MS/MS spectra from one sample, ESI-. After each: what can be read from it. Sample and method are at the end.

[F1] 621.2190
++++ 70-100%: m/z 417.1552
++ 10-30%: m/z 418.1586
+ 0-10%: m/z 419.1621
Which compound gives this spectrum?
Ion formula probably C30H37O14-. Confidence 0.81.
Assigned peaks: 417.1552 = C22H25O8-

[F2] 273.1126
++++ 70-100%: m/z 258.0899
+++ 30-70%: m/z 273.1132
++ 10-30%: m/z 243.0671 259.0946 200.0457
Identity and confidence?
Ion formula probably C16H17O4-. Confidence 0.81. Energy setting: 50.
Assigned peaks: 243.0671 = C14H11O4-; 258.0899 = C15H14O4-•; 273.1132 = precursor

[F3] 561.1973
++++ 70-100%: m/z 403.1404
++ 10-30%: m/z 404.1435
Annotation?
Ion formula probably C28H33O12-. A better scan would help confirm this. Confidence 0.78.
Assigned peaks: 403.1404 = C21H23O8-

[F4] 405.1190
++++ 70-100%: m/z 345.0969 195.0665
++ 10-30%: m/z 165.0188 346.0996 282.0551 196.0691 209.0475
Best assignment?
Ion formula C20H21O9-; adduct and structure open. Energy setting: 50.

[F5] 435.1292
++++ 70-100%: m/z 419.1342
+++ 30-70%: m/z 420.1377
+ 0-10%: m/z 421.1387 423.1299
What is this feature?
Ion formula probably C21H23O10-.

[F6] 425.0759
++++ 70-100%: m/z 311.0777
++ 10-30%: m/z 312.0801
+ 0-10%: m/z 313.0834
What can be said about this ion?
C15H21O12S-; most likely C15H22O12S as [M-H]-. No structure assigned. A better scan would help confirm this. Confidence 0.92.
Possible structures for C15H22O12S [M-H]- (probability): COc1cc(OC2OC(COS(=O)(=O)O)C(O)C(O)C2O)cc(OC)c1OC 0.28; none of these 0.72
Assigned peaks: 311.0777 = C14H15O8-

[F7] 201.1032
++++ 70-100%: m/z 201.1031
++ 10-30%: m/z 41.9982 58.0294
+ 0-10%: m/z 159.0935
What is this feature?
C12H13N2O-; most likely C12H14N2O as [M-H]-. No structure assigned. Confidence 0.87. Energy setting: 50.
Possible structures for C12H14N2O [M-H]- (probability): N-Acetyltryptamine, CC(=O)NCCc1c[nH]c2ccccc12 0.27; none of these 0.73
Assigned peaks: 41.9982 = CNO-; 58.0294 = C2H4NO-; 159.0935 = C10H11N2-; 201.1031 = precursor

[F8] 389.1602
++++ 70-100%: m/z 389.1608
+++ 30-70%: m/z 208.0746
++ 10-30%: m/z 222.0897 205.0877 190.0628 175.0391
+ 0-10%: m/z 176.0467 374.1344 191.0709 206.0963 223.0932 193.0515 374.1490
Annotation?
Ion formula probably C21H25O7-. Confidence 0.89. Energy setting: 50.
Assigned peaks: 175.0391 = C10H7O3-; 190.0628 = C11H10O3-•; 191.0709 = C11H11O3-; 193.0515 = C10H9O4-; 205.0877 = C12H13O3-; 208.0746 = C11H12O4-•; 222.0897 = C12H14O4-•; 389.1608 = precursor

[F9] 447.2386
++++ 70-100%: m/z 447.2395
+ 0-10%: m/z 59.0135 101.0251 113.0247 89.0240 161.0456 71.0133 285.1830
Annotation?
Ion formula probably C25H35O7-. Confidence 0.78. Energy setting: 50.
Assigned peaks: 59.0135 = C2H3O2-; 71.0133 = C3H3O2-; 89.0240 = C3H5O3-; 101.0251 = C4H5O3-; 113.0247 = C5H5O3-; 161.0456 = C6H9O5-; 447.2395 = precursor

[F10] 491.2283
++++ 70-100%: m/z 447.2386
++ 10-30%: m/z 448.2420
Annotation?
C26H35O9-; most likely C26H36O9 as [M-H]-. No structure assigned. Confidence 0.71. Energy setting: 50.
Assigned peaks: 447.2386 = C25H35O7-

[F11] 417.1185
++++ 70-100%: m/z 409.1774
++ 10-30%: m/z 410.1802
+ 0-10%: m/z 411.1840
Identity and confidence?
Ion formula probably C21H21O9-. A better scan would help confirm this. Much of the strong signal is not assigned to this ion.

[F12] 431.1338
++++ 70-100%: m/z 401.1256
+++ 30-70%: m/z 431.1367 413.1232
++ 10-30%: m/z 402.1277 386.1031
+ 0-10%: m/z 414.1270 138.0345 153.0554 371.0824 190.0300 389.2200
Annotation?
Losses from the precursor: H2O to 413.1232. Small ions: 153.0554 C8H9O3-. No confident formula. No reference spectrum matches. Energy setting: 50.

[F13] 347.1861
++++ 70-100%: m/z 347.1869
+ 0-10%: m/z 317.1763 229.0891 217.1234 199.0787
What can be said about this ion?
C20H27O5-; most likely C20H28O5 as [M-H]-. No structure assigned. Confidence 0.86. Energy setting: 50.
Assigned peaks: 217.1234 = C14H17O2-; 317.1763 = C19H25O4-; 347.1869 = precursor

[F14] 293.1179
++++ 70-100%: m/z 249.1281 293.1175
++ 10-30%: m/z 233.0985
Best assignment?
Ion formula probably C19H17O3-. This ion alone may not settle the call. Confidence 0.79. Energy setting: 50.
Assigned peaks: 249.1281 = C18H17O-; 293.1175 = precursor

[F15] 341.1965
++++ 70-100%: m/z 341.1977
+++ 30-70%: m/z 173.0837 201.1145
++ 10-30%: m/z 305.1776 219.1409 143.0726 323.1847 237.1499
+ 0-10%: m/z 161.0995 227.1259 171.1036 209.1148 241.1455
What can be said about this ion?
Ion formula probably C18H29O6-. Energy setting: 50.

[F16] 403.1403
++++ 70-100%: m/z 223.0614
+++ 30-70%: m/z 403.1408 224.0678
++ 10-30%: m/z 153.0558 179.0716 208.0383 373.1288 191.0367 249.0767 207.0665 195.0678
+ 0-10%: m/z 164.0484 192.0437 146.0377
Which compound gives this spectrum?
Ion formula probably C21H23O8-. Confidence 0.76. Energy setting: 50.
Assigned peaks: 153.0558 = C8H9O3-; 179.0716 = C10H11O3-; 207.0665 = C11H11O4-; 208.0383 = C10H8O5-•; 223.0614 = C11H11O5-; 249.0767 = C13H13O5-; 373.1288 = C20H21O7-; 403.1408 = precursor

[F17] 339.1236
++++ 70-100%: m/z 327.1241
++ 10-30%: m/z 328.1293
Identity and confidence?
Ion formula probably C20H19O5-. Confidence 0.83.

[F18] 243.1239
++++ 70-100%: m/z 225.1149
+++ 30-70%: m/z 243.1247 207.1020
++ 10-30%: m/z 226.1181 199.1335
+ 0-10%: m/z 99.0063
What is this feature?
Losses from the precursor: 2 H2O to 207.1020, CO2 to 199.1335. No confident formula. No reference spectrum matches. Energy setting: 50.

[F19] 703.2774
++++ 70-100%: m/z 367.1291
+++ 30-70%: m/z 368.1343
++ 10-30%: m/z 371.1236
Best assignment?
Ion formula probably C40H39N4O8-. Confidence 0.83.
Assigned peaks: 367.1291 = C20H19N2O5-; 368.1343 = C17H22NO8-

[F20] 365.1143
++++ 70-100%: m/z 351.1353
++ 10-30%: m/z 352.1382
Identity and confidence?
Ion formula C20H17N2O5-; adduct and structure open. A better scan would help confirm this. Much of the strong signal is not assigned to this ion.

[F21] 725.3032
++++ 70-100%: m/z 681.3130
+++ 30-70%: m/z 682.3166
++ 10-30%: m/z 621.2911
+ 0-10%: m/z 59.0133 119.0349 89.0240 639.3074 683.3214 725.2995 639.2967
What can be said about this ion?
Losses from the precursor: CO2 to 681.3130. Small ions: 119.0349 C4H7O4-, 89.0240 C3H5O3-. No confident formula. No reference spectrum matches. Energy setting: 50.

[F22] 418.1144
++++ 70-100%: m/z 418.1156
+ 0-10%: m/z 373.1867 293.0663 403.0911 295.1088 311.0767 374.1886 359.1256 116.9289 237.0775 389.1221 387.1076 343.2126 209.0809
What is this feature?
Ion formula C20H20NO9-; adduct and structure open. A better scan would help confirm this.

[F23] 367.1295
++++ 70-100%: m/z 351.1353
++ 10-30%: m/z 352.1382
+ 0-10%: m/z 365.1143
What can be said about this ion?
Ion formula probably C20H19N2O5-.

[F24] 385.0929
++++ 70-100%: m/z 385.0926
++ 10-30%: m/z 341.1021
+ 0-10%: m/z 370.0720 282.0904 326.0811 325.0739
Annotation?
Ion formula C20H17O8-; adduct and structure open. Energy setting: 50.

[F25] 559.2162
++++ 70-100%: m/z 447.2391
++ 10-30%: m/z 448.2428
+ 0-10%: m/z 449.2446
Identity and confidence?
Ion formula probably C27H36NaO11-. This ion alone may not settle the call. Confidence 0.76.
Assigned peaks: 447.2391 = C25H35O7-

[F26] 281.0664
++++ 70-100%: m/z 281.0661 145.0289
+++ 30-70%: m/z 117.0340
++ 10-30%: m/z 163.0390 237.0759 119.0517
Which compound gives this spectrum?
C13H13O7-; most likely C13H14O7 as [M-H]-. No structure assigned. Confidence 0.83. Energy setting: 50.
Possible structures for C13H14O7 [M-H]- (probability): O=C(O)C(O)(C(=O)C=Cc1ccc(O)cc1)C(O)CO 0.28; none of these 0.72
Assigned peaks: 117.0340 = C8H5O-; 145.0289 = C9H5O2-; 237.0759 = C12H13O5-; 281.0661 = precursor

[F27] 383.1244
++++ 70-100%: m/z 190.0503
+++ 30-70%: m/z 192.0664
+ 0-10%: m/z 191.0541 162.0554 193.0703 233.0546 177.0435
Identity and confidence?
Ion formula probably C20H19N2O6-. Confidence 0.70. Energy setting: 50.
Assigned peaks: 162.0554 = C9H8NO2-; 190.0503 = C10H8NO3-; 192.0664 = C10H10NO3-

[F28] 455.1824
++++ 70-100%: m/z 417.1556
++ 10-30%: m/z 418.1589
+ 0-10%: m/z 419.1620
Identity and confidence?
Ion formula probably C24H27N2O7-. Much of the strong signal is not assigned to this ion.

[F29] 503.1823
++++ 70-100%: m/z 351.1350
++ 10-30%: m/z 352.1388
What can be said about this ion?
Ion formula probably C28H27N2O7-. Confidence 0.73.
Assigned peaks: 351.1350 = C20H19N2O4-
